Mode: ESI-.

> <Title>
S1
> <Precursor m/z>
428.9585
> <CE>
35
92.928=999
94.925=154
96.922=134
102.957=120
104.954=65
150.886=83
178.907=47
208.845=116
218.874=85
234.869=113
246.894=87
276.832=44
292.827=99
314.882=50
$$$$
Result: Reads as inorganic or metal-containing ion. It comes off at 37 s.

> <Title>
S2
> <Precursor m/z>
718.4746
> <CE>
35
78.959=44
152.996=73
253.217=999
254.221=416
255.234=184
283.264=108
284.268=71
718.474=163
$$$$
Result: Best ion formula, uncertain: C38H70O10P-. It comes off at 630 s.

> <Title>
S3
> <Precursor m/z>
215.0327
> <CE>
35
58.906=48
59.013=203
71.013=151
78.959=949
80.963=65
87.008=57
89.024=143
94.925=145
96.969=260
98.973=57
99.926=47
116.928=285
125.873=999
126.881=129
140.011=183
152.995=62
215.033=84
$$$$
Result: Best ion formula, uncertain: C5H12O7P-. Some main peaks are unassigned, so the spectrum may be mixed. It comes off at 45 s.

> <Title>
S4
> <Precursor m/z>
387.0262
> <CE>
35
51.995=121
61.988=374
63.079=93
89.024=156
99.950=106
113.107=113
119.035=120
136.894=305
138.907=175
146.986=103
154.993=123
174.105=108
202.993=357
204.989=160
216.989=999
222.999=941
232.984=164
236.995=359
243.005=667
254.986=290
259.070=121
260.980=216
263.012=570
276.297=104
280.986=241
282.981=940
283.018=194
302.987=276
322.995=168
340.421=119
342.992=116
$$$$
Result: No annotation. The spectrum may be mixed. It comes off at 541 s.

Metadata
Source: Vibrio cholerae
Acquired on: Thermo Fusion Orbitrap
Sample: material: bacterial cells; strain: N16961 background; method: rp neg; sample source: Bacterial origin; factor: mutanat
Project: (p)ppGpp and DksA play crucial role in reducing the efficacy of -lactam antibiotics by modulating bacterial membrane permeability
